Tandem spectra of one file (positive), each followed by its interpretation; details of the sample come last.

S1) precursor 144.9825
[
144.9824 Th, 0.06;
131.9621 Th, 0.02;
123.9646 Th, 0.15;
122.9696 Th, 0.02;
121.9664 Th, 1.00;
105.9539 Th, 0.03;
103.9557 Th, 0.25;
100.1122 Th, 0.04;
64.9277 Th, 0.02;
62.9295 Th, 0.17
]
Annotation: Likely inorganic or metal-containing ion. Eluted at 5.4 min.

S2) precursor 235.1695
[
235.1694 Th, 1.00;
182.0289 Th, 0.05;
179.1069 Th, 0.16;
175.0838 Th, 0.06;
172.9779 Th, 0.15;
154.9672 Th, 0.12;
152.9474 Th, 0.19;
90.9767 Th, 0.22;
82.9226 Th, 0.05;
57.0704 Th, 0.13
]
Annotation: Best ion formula, uncertain: C15H23O2+. Eluted at 5.4 min.

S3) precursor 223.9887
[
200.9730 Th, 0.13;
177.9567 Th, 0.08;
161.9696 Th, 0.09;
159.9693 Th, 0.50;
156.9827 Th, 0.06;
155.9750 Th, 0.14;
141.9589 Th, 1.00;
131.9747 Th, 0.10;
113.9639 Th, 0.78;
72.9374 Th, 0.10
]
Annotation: Likely inorganic or metal-containing ion. Eluted at 5.5 min.

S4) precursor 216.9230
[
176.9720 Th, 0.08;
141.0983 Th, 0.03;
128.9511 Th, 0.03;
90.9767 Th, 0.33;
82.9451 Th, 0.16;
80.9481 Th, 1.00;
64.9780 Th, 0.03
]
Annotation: Likely salt cluster ion: C2O2ClF3Na3+. Eluted at 5.5 min.

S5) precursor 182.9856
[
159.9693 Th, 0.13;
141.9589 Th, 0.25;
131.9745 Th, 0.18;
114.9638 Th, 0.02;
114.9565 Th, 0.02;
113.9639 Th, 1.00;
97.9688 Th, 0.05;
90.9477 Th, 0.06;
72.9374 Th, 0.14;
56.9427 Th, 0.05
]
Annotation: Likely inorganic or metal-containing ion. Eluted at 5.4 min.

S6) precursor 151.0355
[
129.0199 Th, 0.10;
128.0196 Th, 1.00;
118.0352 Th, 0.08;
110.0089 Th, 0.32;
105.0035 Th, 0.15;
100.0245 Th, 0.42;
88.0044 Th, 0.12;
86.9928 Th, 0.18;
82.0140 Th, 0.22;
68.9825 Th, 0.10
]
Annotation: Likely magnesium adduct ion: MgC5H7N2O2+. Eluted at 5.4 min.

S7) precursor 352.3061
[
335.2797 Th, 0.30 "C18H39O5+ loss of NH3";
195.1232 Th, 0.29 "C8H19O5+ loss of C10H23N";
158.9641 Th, 0.10;
133.0863 Th, 0.38;
90.9767 Th, 0.31;
89.0598 Th, 1.00;
85.1013 Th, 0.21 "C6H13+";
80.9481 Th, 0.28;
71.0859 Th, 0.20 "C5H11+";
57.0704 Th, 0.26 "C4H9+"
]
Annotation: [M+NH4]+ of C18H38O5; a weak lead is 2-[2-[2-(2-decoxyethoxy)ethoxy]ethoxy]ethanol, CCCCCCCCCCOCCOCCOCCOCCO or something close to it. Class: Organooxygen compounds. Eluted at 5.4 min.
Ranked candidates for C18H38O5 [M+NH4]+: 2-[2-[2-(2-decoxyethoxy)ethoxy]ethoxy]ethanol, CCCCCCCCCCOCCOCCOCCOCCO 0.62 | 2-[2-[2-[2-(8-methylnonoxy)ethoxy]ethoxy]ethoxy]ethanol, CC(C)CCCCCCCOCCOCCOCCOCCO 0.07 | not listed 0.31

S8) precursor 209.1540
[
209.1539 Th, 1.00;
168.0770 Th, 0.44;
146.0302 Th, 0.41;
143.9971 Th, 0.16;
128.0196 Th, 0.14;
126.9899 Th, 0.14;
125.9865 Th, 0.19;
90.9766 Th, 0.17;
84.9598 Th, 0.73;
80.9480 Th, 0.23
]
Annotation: Best ion formula, uncertain: C13H21O2+. May be an in-source fragment. Much of the strong signal is not assigned to this ion. Eluted at 5.4 min.

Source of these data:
MS platform: Q Exactive
Run details: blank or medium control
Study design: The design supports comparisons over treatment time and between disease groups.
Dataset: Untargeted Metabolomics Samples UCSD
